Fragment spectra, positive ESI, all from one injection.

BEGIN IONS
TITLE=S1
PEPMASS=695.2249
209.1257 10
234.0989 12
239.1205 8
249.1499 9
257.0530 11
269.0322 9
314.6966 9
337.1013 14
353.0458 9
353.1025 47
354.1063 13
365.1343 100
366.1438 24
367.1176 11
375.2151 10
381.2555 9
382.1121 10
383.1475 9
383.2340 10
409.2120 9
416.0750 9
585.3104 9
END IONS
Tentative formulas, best first: C26H39N4O18+, score 0.10. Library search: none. RT 4.7 min.

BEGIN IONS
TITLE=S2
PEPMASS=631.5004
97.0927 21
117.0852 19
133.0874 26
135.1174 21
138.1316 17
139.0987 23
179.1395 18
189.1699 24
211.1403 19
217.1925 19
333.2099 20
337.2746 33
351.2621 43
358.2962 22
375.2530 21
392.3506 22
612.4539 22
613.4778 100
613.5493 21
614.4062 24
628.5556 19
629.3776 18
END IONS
Best ion formula, uncertain: C35H68NO8+. The selected precursor is its M+1 isotope peak. RT 9.1 min.

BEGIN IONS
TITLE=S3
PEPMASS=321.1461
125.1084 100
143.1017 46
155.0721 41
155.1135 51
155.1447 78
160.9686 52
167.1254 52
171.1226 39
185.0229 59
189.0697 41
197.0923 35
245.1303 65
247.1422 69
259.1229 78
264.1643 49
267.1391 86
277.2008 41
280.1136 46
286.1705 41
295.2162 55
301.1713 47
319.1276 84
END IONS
By mass alone: 155.1447 C10H19O+, 125.1084 C7H13N2+. No confident formula. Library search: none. RT 4.6 min.

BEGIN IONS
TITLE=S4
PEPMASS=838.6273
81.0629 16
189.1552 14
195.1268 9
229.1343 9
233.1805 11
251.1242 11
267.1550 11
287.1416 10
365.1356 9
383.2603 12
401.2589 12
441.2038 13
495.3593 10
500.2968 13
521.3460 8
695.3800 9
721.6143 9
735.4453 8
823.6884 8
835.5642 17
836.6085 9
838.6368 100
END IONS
Best ion formula, uncertain: C46H89NNaO10+. Another ion of the same compound would help confirm this. RT 9.8 min.

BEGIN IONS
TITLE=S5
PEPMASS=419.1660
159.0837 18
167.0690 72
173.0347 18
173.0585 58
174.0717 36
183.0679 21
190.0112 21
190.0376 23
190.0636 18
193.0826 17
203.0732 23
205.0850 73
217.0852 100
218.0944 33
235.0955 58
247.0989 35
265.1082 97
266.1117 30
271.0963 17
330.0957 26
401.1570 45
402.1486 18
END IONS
Precursor loses H2O to 401.1570. Tentatively syringaresinol, COc1cc(C2OCC3C(c4cc(OC)c(O)c(OC)c4)OCC23)cc(OC)c1O (C22H26O8, [M+H]+). Likely class: Furanoid lignans. RT 3.1 min.
Ranked candidates for C22H26O8 [M+H]+: syringaresinol, COc1cc(C2OCC3C(c4cc(OC)c(O)c(OC)c4)OCC23)cc(OC)c1O, p=58%; none of these, p=42%

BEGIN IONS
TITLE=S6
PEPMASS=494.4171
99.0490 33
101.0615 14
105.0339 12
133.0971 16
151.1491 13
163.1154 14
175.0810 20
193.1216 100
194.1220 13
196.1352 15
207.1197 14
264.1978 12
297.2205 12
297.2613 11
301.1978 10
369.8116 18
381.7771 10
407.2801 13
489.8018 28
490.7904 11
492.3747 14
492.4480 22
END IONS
By mass alone: 151.1491 C11H19+, 101.0615 C5H9O2+. No confident formula. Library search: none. RT 9.1 min.

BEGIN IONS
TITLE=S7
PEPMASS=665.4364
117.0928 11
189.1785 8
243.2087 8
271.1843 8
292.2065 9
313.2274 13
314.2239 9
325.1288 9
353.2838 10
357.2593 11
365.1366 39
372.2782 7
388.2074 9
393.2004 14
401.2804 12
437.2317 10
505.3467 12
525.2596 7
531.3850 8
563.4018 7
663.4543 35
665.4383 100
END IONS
By mass alone: 117.0928 C6H13O2+. No confident formula. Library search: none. RT 7.8 min.

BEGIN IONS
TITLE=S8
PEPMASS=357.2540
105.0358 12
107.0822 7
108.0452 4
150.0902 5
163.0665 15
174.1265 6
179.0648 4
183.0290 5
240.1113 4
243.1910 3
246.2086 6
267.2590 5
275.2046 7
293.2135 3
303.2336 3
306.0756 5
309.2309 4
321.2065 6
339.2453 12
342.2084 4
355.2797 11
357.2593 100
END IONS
Precursor loses H2O to 339.2453. Tentative formulas, best first: C19H37N2O2S+, score 0.08. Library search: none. RT 5.7 min.

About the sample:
Species: Homo sapiens
Mass spectrometer: maXis
Study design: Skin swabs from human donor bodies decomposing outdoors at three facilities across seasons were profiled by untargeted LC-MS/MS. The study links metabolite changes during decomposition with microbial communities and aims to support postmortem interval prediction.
This injection: clinical group: deceased; method: reverse phase C18, positive ESI, maXis II; extract: 80% methanol; treatment: decomposition of donor body outdoors; material: skin swab
Project: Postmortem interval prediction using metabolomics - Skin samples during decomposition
